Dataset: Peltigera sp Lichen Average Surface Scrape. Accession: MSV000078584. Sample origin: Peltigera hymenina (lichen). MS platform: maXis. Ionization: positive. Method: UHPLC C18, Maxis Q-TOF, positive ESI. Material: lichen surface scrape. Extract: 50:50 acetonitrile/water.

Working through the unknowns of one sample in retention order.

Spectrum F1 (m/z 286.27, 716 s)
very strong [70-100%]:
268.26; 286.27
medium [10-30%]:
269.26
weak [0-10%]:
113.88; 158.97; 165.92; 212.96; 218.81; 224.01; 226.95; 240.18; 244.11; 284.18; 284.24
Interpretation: Best ion formula, uncertain: C17H36NO2+.

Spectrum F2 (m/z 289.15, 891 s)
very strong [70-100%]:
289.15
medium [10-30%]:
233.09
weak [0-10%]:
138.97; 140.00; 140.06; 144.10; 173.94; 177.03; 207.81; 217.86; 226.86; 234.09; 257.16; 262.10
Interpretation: [M+Na]+ of C12H27O4P; a weak lead is Triisobutyl phosphate, CC(C)COP(=O)(OCC(C)C)OCC(C)C or something close to it.

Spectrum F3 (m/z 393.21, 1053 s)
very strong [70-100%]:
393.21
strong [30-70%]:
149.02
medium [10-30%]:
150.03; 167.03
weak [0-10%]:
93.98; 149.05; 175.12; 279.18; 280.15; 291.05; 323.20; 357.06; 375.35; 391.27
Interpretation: Best ion formula, uncertain: C25H29O4+. This scan alone may not settle the call.

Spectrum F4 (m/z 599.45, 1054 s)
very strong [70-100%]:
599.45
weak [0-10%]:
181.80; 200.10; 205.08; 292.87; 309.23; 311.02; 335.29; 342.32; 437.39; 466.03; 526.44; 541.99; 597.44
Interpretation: Best ion formula, uncertain: C32H64NaO8+. This ion alone may not settle the call.

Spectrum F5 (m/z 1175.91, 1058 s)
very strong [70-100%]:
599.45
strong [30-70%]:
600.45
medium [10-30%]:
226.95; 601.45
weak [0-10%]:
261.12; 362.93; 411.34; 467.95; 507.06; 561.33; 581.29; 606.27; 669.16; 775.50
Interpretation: Best ion formula, uncertain: C64H128NaO16+. This ion alone may not settle the call.

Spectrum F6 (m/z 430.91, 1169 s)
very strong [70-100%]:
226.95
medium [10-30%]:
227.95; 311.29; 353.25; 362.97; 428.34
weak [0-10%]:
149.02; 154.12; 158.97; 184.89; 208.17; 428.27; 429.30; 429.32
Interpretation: Likely inorganic or metal-containing ion. This scan alone may not settle the call.

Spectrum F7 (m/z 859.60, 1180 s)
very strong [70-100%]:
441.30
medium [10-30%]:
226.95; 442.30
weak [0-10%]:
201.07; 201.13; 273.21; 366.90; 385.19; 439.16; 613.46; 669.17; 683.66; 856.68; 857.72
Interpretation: Ion formula C52H84NaO8+; adduct and structure open. This scan alone may not settle the call.

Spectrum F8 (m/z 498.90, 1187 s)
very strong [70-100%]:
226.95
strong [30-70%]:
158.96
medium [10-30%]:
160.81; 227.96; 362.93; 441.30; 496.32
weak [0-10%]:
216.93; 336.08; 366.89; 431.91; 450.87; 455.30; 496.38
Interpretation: Likely inorganic or metal-containing ion.

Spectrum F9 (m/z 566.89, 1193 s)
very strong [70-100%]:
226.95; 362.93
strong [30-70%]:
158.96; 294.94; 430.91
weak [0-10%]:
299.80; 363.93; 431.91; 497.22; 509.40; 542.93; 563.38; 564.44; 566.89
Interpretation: Likely inorganic or metal-containing ion.

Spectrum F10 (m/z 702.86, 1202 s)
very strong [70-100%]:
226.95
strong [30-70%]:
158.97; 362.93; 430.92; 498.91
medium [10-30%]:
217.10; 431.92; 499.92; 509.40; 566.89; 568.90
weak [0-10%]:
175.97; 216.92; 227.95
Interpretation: Probably not a sample metabolite as such: salt cluster ion, C10H6O16F6Na9+.

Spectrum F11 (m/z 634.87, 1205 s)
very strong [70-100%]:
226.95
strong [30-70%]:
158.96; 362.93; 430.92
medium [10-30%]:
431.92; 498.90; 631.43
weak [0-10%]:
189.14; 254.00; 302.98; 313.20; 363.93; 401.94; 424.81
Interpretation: Likely inorganic or metal-containing ion.
